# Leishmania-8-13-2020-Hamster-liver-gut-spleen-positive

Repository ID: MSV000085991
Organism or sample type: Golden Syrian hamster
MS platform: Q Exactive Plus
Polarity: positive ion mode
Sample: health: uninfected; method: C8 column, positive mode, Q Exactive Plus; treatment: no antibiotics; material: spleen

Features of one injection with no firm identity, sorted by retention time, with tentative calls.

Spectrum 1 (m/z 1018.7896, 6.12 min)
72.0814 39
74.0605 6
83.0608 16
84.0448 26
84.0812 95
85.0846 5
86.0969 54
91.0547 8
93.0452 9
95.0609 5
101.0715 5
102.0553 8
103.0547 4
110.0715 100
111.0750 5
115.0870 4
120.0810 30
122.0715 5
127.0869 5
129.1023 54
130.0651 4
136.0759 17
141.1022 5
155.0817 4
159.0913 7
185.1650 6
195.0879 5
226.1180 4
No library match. No formula scored well. Small ions: 159.0913 C10H11N2+, 122.0715 C6H8N3+, 120.0810 C8H10N+, 110.0715 C5H8N3+, 102.0553 C4H8NO2+, 101.0715 C4H9N2O+, 95.0609 C5H7N2+, 93.0452 C5H5N2+, 91.0547 C7H7+, 86.0969 C5H12N+, 84.0812 C5H10N+, 84.0448 C4H6NO+, 83.0608 C4H7N2+, 74.0605 C3H8NO+, 72.0814 C4H10N+.

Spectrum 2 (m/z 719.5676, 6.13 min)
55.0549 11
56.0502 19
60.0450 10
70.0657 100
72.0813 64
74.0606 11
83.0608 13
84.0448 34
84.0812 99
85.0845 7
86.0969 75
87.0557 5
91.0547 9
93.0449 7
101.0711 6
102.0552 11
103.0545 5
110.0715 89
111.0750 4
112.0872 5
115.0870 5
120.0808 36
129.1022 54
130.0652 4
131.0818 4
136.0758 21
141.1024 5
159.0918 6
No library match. No formula scored well. Small ions: 159.0918 C10H11N2+, 120.0808 C8H10N+, 110.0715 C5H8N3+, 102.0552 C4H8NO2+, 101.0711 C4H9N2O+, 93.0449 C5H5N2+, 91.0547 C7H7+, 87.0557 C3H7N2O+, 86.0969 C5H12N+, 84.0812 C5H10N+, 84.0448 C4H6NO+, 83.0608 C4H7N2+, 74.0606 C3H8NO+, 72.0813 C4H10N+, 70.0657 C4H8N+, 60.0450 C2H6NO+, 56.0502 C3H6N+, 55.0549 C4H7+.

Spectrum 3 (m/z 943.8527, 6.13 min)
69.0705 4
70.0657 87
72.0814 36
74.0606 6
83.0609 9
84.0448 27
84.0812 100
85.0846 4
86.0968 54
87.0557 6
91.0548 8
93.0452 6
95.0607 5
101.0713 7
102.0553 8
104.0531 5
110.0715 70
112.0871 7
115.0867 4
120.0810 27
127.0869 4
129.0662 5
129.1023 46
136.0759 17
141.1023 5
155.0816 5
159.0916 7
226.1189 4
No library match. No formula scored well. Small ions: 159.0916 C10H11N2+, 129.0662 C5H9N2O2+, 120.0810 C8H10N+, 112.0871 C5H10N3+, 110.0715 C5H8N3+, 102.0553 C4H8NO2+, 101.0713 C4H9N2O+, 93.0452 C5H5N2+, 91.0548 C7H7+, 87.0557 C3H7N2O+, 86.0968 C5H12N+, 84.0812 C5H10N+, 84.0448 C4H6NO+, 83.0609 C4H7N2+, 74.0606 C3H8NO+, 72.0814 C4H10N+, 70.0657 C4H8N+.
